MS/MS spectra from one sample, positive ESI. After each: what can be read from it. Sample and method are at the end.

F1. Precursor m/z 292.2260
105.068/2
106.064/2
107.070/6
120.055/2
120.081/5 C8H10N+ (loss of C10H20O2)
121.088/2
131.089/2
135.085/2
149.121/3
163.142/4
164.146/3
175.059/2
176.145/5
187.159/2
209.015/2
211.141/2
218.170/2
246.221/14 C17H28N+ (loss of CH2O2)
256.213/2
263.082/2
265.133/2
274.128/2
274.217/75 C18H28NO+ (loss of H2O)
275.221/18
276.199/2
276.223/3
290.215/2
292.227/100 precursor
-> Ion formula probably C18H30NO2+. This scan alone may not settle the call. It comes off at 241 s.

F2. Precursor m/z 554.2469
126.020/3
145.087/2
145.100/2 C11H13+
148.005/5
155.082/2
157.100/3 C12H13+
183.106/2
199.152/2
200.108/2 C13H14NO+
201.159/2 C10H21N2O2+
241.203/2
279.210/2 C21H27+
327.079/2 C13H15N2O8+
384.130/3
395.254/3 C26H35O3+ (loss of C3HN3O5)
413.259/4 C28H33N2O+ (loss of CH3NO7)
484.233/2 C27H34NO7+ (loss of C2H2N2O)
500.204/2 C25H30N3O8+ (loss of C4H6)
502.211/2 C25H32N3O8+ (loss of C4H4)
502.263/4
515.048/2
518.154/2
518.207/3
520.320/3
536.237/17 C29H34N3O7+ (loss of H2O)
537.241/4
538.233/3
554.244/100 precursor
-> Ion formula probably C29H36N3O8+. This scan alone may not settle the call. It comes off at 260 s.

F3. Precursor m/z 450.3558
107.083/41
121.101/38 C9H13+
135.115/38 C10H15+
145.101/58 C11H13+
147.116/63 C11H15+
159.116/80 C12H15+
161.132/100 C12H17+
163.147/47 C12H19+
173.133/51 C13H17+
175.147/64 C13H19+
185.132/34 C14H17+
187.146/71 C14H19+
189.163/51 C14H21+
199.148/40 C15H19+
201.164/88 C15H21+
213.162/68 C16H21+
215.176/72
227.180/37 C17H23+
241.195/53 C18H25+
253.199/37
255.210/86
283.241/52
323.272/66 C24H35+ (loss of C3H13NO4)
341.283/35 C24H37O+ (loss of C3H11NO3)
379.301/41 C27H39O+ (loss of H9NO3)
396.323/67 C27H42NO+ (loss of 3 H2O)
397.312/95
414.335/58 C27H44NO2+ (loss of 2 H2O)
-> Ion formula probably C27H48NO4+. Class: Steroids and steroid derivatives. This scan alone may not settle the call. It comes off at 315 s.

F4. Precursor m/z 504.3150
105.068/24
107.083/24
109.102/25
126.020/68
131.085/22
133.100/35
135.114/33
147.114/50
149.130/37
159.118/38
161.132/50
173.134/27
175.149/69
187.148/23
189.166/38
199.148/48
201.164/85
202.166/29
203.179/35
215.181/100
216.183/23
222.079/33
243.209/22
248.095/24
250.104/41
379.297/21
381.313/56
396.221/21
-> By mass alone: 161.132 C12H17+, 109.102 C8H13+. It comes off at 323 s.

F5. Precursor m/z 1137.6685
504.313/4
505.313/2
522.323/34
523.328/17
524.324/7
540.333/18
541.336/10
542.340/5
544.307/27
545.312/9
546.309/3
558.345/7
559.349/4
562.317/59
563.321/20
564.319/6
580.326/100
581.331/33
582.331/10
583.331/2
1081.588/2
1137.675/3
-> Ion formula probably C58H102N2NaO14S2+. Some main peaks are unassigned, so the spectrum may be mixed. It comes off at 292 s.

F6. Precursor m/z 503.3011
107.089/5
133.100/5 C10H13+
145.095/8
147.112/5
161.131/8 C12H17+
163.144/5
173.128/5
175.147/6 C13H19+
181.094/5
187.145/5 C14H19+
189.165/11 C11H25S+
199.148/7 C15H19+
201.166/8 C12H25S+
203.175/8
213.166/12 C13H25S+
215.178/8 C16H23+
229.182/7
241.194/9 C18H25+
253.197/7 C16H29S+
255.212/7
269.216/6
351.304/100 C23H43S+ (loss of C3H4O7)
352.241/5
352.307/31
369.307/7
387.324/8 C23H47O2S+ (loss of C3O5)
449.267/19 C26H41O4S+ (loss of 3 H2O)
450.271/7
-> Likely formula C26H46O7S ([M+H]+, ion C26H47O7S+). Class: Steroids and steroid derivatives. It comes off at 312 s.
Structure candidates for C26H46O7S [M+H]+, most likely first: CCC1C(O)C2C3CCC(C(C)CCCOS(=O)(=O)O)C3(C)CC(O)C2C2(C)CCC(O)CC12 (0.10) | CCC(CCC(C)C1CCC2C3C(O)CC4CC(O)CCC4(C)C3CC(O)C12C)OS(=O)(=O)O (in silico) (0.07) | CC(CCCCCOS(=O)(=O)O)C1CCC2C3C(O)CC4CC(O)CCC4(C)C3CC(O)C12C (in silico) (0.03) | not listed (0.80)

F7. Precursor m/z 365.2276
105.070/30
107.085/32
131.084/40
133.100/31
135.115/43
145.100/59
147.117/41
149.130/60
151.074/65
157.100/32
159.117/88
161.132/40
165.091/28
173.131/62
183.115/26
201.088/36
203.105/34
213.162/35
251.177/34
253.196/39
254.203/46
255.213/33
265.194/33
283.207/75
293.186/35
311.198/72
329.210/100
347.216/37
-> Neutral losses: H2O to 347.216. By mass alone: 161.132 C12H17+, 107.085 C8H11+, 105.070 C8H9+. It comes off at 248 s.

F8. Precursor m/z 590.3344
126.017/40 C5H4NO3+
147.059/11
147.114/13
159.114/16
161.128/13
175.151/12 C10H23S+
199.147/16 C15H19+
213.164/36
222.041/10 C7H12NO5S+
223.149/10 C14H23S+
227.174/15
241.194/17 C18H25+
251.184/13
253.189/49
255.209/16 C19H27+
280.083/16 C10H18NO6S+
281.188/14 C20H25O+
281.219/21
375.271/23
383.300/12
393.253/10
500.289/15 C22H46NO9S+ (loss of C7H6)
518.293/21 C29H44NO5S+ (loss of H8O4)
520.298/12
536.303/100 C29H46NO6S+ (loss of 3 H2O)
537.308/39
538.298/14 C25H48NO9S+ (loss of C4H4)
558.288/11
-> Ion formula probably C29H52NO9S+. Class: Steroids and steroid derivatives. It comes off at 268 s.

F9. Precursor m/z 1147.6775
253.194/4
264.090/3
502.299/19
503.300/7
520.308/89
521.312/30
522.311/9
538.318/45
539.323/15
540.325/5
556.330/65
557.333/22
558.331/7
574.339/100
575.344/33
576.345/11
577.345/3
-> Composition C58H103N2O16S2+; not identified further. Some main peaks are unassigned, so the spectrum may be mixed. It comes off at 271 s.

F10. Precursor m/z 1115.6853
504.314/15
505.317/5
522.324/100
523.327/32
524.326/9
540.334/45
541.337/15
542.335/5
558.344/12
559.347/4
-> Composition C58H103N2O14S2+; not identified further. Some main peaks are unassigned, so the spectrum may be mixed. It comes off at 290 s.

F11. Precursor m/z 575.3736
107.087/14
126.021/48 C2H8NO3S+
147.109/16
148.004/22
149.133/20
159.115/25 C12H15+
175.146/27 C13H19+
189.164/14 C14H21+
201.163/29 C15H21+
203.138/15 C9H19N2O3+
215.177/47 C16H23+
216.184/15
217.197/15 C13H29S+
236.058/34 C8H14NO5S+
241.201/14
250.110/15 C10H20NO4S+
253.192/14 C19H25+
255.208/22 C19H27+
283.243/28
323.268/24 C19H35N2O2+
379.300/27
504.311/59 C29H46NO4S+ (loss of H9NO3)
505.313/29
522.327/100 C29H48NO5S+ (loss of 2 H2O + NH3)
523.328/27
536.303/15
542.296/19
560.249/23
-> Ion formula probably C29H55N2O7S+. This scan alone may not settle the call. It comes off at 302 s.
Structure candidates for C29H51NO7S [M+NH4]+, most likely first: CC(CCCC(C)C1CCC2C3C(O)CC4CC(O)CCC4(C)C3CC(O)C12C)C(=O)NCCS(=O)(=O)O (0.25) | CC(CCC(=O)N(CCS(=O)(=O)O)C(C)C)C1CCC2C3C(O)CC4CC(O)CCC4(C)C3CC(O)C12C (0.04) | CC(CCCC(C)C1CCC2C3C(O)CC4CC(O)CC(O)C4(C)C3CCC12C)C(=O)NCCS(=O)(=O)O (0.04) | not listed (0.67)

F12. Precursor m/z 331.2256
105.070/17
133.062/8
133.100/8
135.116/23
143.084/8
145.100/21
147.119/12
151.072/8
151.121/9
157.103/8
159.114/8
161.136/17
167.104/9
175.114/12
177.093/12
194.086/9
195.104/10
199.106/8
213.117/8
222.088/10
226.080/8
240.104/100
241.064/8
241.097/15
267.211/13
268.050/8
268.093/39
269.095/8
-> Ion formula probably C21H31O3+. Some main peaks are unassigned, so the spectrum may be mixed. It comes off at 245 s.

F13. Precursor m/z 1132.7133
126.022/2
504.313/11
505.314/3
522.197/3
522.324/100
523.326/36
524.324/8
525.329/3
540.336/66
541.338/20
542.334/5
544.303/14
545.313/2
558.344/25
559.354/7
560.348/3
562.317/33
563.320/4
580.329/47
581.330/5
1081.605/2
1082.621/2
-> Composition C58H106N3O14S2+; not identified further. This ion alone may not settle the call. Some main peaks are unassigned, so the spectrum may be mixed. It comes off at 297 s.

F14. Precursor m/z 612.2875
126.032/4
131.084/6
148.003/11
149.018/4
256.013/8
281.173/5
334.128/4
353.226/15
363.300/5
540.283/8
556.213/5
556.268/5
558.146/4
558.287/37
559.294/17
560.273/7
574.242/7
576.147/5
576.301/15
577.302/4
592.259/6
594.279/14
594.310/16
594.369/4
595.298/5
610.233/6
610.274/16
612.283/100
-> Neutral losses: H2O to 594.279. Formula candidates: C35H43NNaO7+ (69% of fragment height). It comes off at 267 s.

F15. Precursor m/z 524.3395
107.085/16 C8H11+
109.101/17 C8H13+
121.101/25 C9H13+
126.021/48 C2H8NO3S+
133.101/21 C10H13+
135.117/31 C10H15+
145.102/20
147.117/27 C11H15+
149.132/33 C11H17+
159.115/17 C12H15+
161.132/57 C12H17+
163.146/16 C12H19+
173.132/22 C13H17+
175.147/42 C13H19+
187.149/22 C14H19+
189.162/26 C14H21+
201.163/91 C15H21+
203.176/20
205.159/16
215.179/100 C16H23+
229.193/21 C17H25+
243.210/27 C18H27+
250.109/37 C10H20NO4S+
255.212/26
381.315/62
382.321/17
506.327/69 C29H48NO4S+ (loss of H2O)
507.332/18
-> Tentatively 3alpha,7alpha-dihydroxy-5beta-cholestan-26-oyl taurine, CC(CCCC(C)C1CCC2C3C(O)CC4CC(O)CCC4(C)C3CCC12C)C(=O)NCCS(=O)(=O)O or a related isomer (C29H51NO6S, [M+H-H2O]+). Class: Steroids and steroid derivatives. It comes off at 325 s.
Structure candidates for C29H51NO6S [M+H-H2O]+, most likely first: 3alpha,7alpha-dihydroxy-5beta-cholestan-26-oyl taurine, CC(CCCC(C)C1CCC2C3C(O)CC4CC(O)CCC4(C)C3CCC12C)C(=O)NCCS(=O)(=O)O (0.41) | not listed (0.59)

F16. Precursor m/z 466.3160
145.099/22
147.116/22 C11H15+
157.104/16
158.079/34 C7H12NO3+
159.118/30
171.115/21 C13H15+
173.131/23 C13H17+
183.117/14 C14H15+
185.132/27 C14H17+
198.113/22 C10H16NO3+
199.147/50 C15H19+
209.129/70
211.146/36 C16H19+
213.161/60 C16H21+
223.147/22 C17H19+
225.166/27
227.140/50 C16H19O+
227.182/40
229.156/21 C16H21O+
241.198/21
293.230/14 C15H33O5+ (loss of C11H11NO)
295.205/22
295.245/15
319.239/65 C24H31+ (loss of C2H13NO6)
337.250/86 C24H33O+ (loss of C2H11NO5)
338.258/36
412.281/100 C26H38NO3+ (loss of 3 H2O)
413.276/26
-> [M+H]+ of C26H43NO6: glycocholic acid, CC(CCC(=O)NCC(=O)O)C1CCC2C3C(O)CC4CC(O)CCC4(C)C3CC(O)C12C, or an isomer much like it. Class: Steroids and steroid derivatives. This scan alone may not settle the call. It comes off at 274 s.
Structure candidates for C26H43NO6 [M+H]+, most likely first: glycocholic acid, CC(CCC(=O)NCC(=O)O)C1CCC2C3C(O)CC4CC(O)CCC4(C)C3CC(O)C12C (0.35) | CC(CCC(=O)NCC(=O)O)C1CCC2C3(O)CCC4CC(O)CCC4(C)C3CC(O)C12C (0.11) | glycohyocholic acid, CC(CCC(=O)NCC(=O)O)C1CCC2C3C(O)C(O)C4CC(O)CCC4(C)C3CCC12C (0.07) | CC(CCC(=O)NCC(=O)O)C1CCC2C3CC(O)C4C(O)CCCC4(C)C3CC(O)C12C (0.05) | CC(CCC(=O)NCC(=O)O)C1CCC2C3C(O)CC4CC(O)CCC4(C)C3CC(C)C12O (0.04) | not listed (0.38)

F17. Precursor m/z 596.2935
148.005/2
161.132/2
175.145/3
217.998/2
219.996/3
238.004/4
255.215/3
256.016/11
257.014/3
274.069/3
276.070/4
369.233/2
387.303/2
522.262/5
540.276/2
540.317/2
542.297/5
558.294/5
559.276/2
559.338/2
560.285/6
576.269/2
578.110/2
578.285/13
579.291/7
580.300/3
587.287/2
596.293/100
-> Neutral losses: H2O to 578.285. By mass alone: 161.132 C12H17+. It comes off at 305 s.

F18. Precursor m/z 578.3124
126.021/5 C2H8NO3S+
148.004/100
149.005/4
149.996/5 C5H5NNaOS+
173.984/4
204.030/34
254.196/4
391.293/7 C26H40NaO+ (loss of C3H9NO6S)
409.304/17 C26H42NaO2+ (loss of C3H7NO5S)
410.302/6
416.296/7
417.277/6
427.317/31
428.318/9
435.285/7
453.300/14
454.299/4 C25H44NO4S+ (loss of C4H5NaO3)
478.347/4
478.372/4
503.299/4
521.315/5
542.232/7
542.291/26
543.294/8
544.299/4
560.302/26 C29H47NNaO6S+ (loss of H2O)
561.311/8
562.299/4
-> Likely formula C29H49NO7S ([M+Na]+, ion C29H49NNaO7S+). It comes off at 281 s.

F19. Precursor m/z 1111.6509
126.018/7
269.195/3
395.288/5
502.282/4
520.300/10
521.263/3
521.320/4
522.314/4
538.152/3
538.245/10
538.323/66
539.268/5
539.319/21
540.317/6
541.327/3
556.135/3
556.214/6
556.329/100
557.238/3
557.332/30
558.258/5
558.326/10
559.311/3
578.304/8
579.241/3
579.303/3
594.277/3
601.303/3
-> Ion formula probably C58H99N2O14S2+. This ion alone may not settle the call. Some main peaks are unassigned, so the spectrum may be mixed. It comes off at 282 s.

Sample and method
Source given for the study: animalia
MS platform: maXis
Preparation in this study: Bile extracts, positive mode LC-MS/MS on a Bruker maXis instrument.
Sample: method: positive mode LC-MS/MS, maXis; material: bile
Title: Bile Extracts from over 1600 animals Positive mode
Tags: Bile Acids, Animals, Bile Salts
